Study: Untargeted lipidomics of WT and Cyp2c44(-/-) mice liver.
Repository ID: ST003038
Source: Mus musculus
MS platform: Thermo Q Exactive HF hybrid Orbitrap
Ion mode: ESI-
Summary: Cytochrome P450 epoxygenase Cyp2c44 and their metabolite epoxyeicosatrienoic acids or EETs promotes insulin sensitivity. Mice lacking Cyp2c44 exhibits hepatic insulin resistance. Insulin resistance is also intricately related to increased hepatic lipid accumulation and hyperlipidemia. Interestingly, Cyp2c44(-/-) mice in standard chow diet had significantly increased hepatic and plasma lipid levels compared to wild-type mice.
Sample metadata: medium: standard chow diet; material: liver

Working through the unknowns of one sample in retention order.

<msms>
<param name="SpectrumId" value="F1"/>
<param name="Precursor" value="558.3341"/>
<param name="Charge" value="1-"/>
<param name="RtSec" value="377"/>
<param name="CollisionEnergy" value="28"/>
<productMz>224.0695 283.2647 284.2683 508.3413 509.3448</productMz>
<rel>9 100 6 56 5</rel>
<annotation>"" "C18H35O2-" "" "" ""</annotation>
</msms>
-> Likely the lipid LPC 18:0 (C26H54NO7P, [M+Cl]-). (p = 0.86)

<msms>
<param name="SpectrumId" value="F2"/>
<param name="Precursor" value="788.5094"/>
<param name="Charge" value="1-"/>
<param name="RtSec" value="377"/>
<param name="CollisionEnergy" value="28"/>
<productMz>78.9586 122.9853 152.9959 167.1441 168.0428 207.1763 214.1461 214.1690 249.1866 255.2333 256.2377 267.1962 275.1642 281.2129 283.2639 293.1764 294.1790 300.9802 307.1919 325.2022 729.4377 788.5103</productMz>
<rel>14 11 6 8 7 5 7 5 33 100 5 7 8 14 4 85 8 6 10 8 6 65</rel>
<annotation>"O3P-" "C2H4O4P-" "C3H6O5P-" "C11H19O-" "C4H11NO4P-" "C14H23O-" "C11H20NO3-" "" "C16H25O2-" "C16H31O2-" "" "C16H27O3-" "" "C17H29O3-" "C18H35O2-" "C17H25O4-" "" "" "C18H27O4-" "C18H29O5-" "C38H66O11P-" "C41H75NO11P- (precursor)"</annotation>
</msms>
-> Tentative composition C41H75NO11P-.

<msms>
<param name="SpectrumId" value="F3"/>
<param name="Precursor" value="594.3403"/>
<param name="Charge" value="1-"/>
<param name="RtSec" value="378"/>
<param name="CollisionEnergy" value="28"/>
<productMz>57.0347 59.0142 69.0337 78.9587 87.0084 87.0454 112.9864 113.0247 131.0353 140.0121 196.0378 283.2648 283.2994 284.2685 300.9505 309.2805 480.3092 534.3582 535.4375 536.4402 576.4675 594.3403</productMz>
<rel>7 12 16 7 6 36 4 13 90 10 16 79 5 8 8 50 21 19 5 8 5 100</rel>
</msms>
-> Tentative formulas, best first: C30H48N3O9- 0.43. Small ions: 131.0353 C5H7O4-, 113.0247 C5H5O3-, 87.0454 C4H7O2-, 87.0084 C3H3O3-, 59.0142 C2H3O2-, 57.0347 C3H5O-.

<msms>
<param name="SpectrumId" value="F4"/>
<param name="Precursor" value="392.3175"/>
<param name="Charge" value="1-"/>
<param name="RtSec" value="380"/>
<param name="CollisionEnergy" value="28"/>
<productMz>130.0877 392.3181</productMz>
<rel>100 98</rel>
<annotation>"C6H12NO2-" "C24H42NO3- (precursor)"</annotation>
</msms>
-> Likely the lipid FA 18:2 amide of leucine (C24H43NO3, [M-H]-). (p = 0.78)

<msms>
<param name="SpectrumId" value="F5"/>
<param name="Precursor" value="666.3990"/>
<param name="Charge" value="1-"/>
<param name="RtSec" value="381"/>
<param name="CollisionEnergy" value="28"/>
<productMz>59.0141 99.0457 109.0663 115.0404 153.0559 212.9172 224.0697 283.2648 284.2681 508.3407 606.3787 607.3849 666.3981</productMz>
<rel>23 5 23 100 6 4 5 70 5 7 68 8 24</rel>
<annotation>"C2H3O2-" "C5H7O2-" "C7H9O-" "C5H7O3-" "C8H9O3-" "" "C7H15NO5P-" "C18H35O2-" "" "C25H51NO7P-" "C30H57NO9P-" "" "C32H61NO11P- (precursor)"</annotation>
</msms>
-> Tentatively the lipid PC 23:1;O (C31H60NO9P, [M+HCOO]-). (p = 0.53)

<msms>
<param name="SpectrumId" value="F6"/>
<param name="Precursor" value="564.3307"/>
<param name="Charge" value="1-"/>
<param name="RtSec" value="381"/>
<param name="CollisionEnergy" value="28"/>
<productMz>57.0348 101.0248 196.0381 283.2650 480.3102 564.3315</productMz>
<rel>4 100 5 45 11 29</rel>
<annotation>"C3H5O-" "C4H5O3-" "C5H11NO5P-" "C18H35O2-" "C23H47NO7P-" "C27H51NO9P- (precursor)"</annotation>
</msms>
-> Tentatively the lipid PE 22:1;O (C27H52NO9P, [M-H]-). (p = 0.83)

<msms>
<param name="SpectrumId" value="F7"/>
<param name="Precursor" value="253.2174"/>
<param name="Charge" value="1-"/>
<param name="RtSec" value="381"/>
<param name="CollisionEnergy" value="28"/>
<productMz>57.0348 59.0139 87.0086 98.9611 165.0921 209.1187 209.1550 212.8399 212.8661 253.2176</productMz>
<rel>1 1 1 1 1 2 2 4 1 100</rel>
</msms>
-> Tentative composition C16H29O2-.

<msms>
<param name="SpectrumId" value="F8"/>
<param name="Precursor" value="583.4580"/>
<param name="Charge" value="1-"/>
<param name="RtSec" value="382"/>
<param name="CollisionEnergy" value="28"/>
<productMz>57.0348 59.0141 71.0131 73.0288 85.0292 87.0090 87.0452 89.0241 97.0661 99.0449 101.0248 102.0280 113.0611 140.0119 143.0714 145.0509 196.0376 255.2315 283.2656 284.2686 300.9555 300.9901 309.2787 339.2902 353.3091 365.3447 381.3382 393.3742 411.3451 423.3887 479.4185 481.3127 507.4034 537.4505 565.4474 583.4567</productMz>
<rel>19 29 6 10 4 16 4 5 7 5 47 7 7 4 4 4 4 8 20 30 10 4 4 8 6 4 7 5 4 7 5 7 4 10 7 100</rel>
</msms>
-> Neutral losses: H2O to 565.4474. Small ions: 145.0509 C6H9O4-, 143.0714 C7H11O3-, 113.0611 C6H9O2-, 101.0248 C4H5O3-, 97.0661 C6H9O-, 89.0241 C3H5O3-, 87.0452 C4H7O2-, 87.0090 C3H3O3-, 85.0292 C4H5O2-, 59.0141 C2H3O2-, 57.0348 C3H5O-.

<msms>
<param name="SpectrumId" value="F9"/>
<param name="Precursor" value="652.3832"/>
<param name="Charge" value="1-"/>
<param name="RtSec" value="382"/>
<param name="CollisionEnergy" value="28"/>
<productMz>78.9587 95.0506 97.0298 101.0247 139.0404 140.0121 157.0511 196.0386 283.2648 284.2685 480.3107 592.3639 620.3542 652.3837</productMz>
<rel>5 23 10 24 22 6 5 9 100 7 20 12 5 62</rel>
<annotation>"O3P-" "C6H7O-" "C5H5O2-" "C4H5O3-" "C7H7O3-" "C2H7NO4P-" "C7H9O4-" "C5H11NO5P-" "C18H35O2-" "" "C23H47NO7P-" "C29H55NO9P-" "" "C31H59NO11P- (precursor)"</annotation>
</msms>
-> Tentatively the lipid PC 22:1;O (C30H58NO9P, [M+HCOO]-). A better scan would help confirm this. (p = 0.60)

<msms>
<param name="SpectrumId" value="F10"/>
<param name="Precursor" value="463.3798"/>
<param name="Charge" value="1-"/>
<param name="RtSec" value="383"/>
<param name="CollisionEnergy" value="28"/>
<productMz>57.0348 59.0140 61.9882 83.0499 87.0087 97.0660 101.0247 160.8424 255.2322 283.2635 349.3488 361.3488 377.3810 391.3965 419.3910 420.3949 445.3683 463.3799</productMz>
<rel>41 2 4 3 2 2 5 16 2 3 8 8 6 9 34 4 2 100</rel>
<annotation>"C3H5O-" "C2H3O2-" "" "C5H7O-" "C3H3O3-" "C6H9O-" "C4H5O3-" "" "" "C18H35O2-" "C24H45O-" "C25H45O-" "C26H49O-" "C27H51O-" "C28H51O2-" "" "C29H49O3-" "C29H51O4- (precursor)"</annotation>
</msms>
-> Likely formula C29H52O4 ([M-H]-, ion C29H51O4-). (p = 0.86).
Candidates for C29H52O4 [M-H]-, with the chance of each: 3-prop-2-enoxycarbonylpentacos-4-enoic acid, C=CCOC(=O)C(C=CCCCCCCCCCCCCCCCCCCCC)CC(=O)O: 18% | 2-(2-oxo-2-prop-2-enoxyethyl)tetracos-3-enoic acid, C=CCOC(=O)CC(C=CCCCCCCCCCCCCCCCCCCCC)C(=O)O: 13% | other: 69%

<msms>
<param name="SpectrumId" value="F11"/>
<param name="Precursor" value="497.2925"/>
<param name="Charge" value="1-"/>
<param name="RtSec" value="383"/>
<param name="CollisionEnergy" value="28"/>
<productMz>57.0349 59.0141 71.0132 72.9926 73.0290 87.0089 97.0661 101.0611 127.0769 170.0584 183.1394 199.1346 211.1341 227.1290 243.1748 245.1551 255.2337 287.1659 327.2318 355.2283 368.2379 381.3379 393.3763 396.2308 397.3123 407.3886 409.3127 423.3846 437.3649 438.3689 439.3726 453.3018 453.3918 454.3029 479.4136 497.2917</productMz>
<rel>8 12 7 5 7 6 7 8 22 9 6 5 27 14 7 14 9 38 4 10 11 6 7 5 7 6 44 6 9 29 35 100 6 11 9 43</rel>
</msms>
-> Tentative formulas, best first: C30H41O6- 0.43. Neutral losses: CO2 to 453.3018. Small ions: 127.0769 C7H11O2-, 101.0611 C5H9O2-, 97.0661 C6H9O-, 87.0089 C3H3O3-, 73.0290 C3H5O2-, 72.9926 C2HO3-, 59.0141 C2H3O2-, 57.0349 C3H5O-. The spectrum may be mixed.

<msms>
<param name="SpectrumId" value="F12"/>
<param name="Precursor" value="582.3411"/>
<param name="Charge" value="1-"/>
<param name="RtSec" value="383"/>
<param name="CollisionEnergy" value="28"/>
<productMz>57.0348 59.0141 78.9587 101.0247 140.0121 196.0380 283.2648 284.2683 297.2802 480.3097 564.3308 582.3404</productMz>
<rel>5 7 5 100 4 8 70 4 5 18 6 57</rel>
<annotation>"C3H5O-" "C2H3O2-" "O3P-" "C4H5O3-" "C2H7NO4P-" "C5H11NO5P-" "C18H35O2-" "" "C19H37O2-" "C23H47NO7P-" "C27H51NO9P-" "C27H53NO10P- (precursor)"</annotation>
</msms>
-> Tentative composition C27H53NO10P-. This ion alone may not settle the call. (p = 0.53)

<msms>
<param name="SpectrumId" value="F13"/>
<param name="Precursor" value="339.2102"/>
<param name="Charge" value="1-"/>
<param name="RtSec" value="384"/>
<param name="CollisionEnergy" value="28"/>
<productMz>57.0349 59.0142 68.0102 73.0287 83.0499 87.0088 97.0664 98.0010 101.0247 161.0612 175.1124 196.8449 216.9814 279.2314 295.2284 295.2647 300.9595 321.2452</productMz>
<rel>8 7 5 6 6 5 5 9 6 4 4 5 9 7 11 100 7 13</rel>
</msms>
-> The ion is C20H32ClO2-. This ion alone may not settle the call. The spectrum may be mixed.

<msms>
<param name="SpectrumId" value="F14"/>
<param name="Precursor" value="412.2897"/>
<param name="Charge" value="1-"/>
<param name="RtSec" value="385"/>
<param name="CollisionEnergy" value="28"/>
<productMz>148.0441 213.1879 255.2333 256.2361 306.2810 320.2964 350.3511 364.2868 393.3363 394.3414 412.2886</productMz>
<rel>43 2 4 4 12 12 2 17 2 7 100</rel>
<annotation>"C5H10NO2S-" "" "C16H31O2-" "" "C20H36NO-" "C21H38NO-" "" "C22H38NO3-" "" "" "C23H42NO3S- (precursor)"</annotation>
</msms>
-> Tentatively the lipid FA 18:1 amide of methionine (C23H43NO3S, [M-H]-). (p = 0.60)

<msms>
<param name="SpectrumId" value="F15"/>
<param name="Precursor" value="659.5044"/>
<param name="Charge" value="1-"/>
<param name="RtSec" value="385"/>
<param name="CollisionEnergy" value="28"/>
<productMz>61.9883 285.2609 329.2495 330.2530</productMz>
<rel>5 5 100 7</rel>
<annotation>"" "" "C22H33O2-" ""</annotation>
</msms>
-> Tentative composition C44H67O4-. (p = 0.84)

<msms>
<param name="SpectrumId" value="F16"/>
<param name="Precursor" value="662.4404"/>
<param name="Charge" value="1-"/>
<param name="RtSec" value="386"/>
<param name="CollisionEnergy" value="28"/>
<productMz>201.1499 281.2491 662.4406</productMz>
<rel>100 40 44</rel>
<annotation>"C11H21O3-" "C18H33O2-" "C34H65NO9P- (precursor)"</annotation>
</msms>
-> Tentatively the lipid PE 29:1;O (C34H66NO9P, [M-H]-). (p = 0.59)
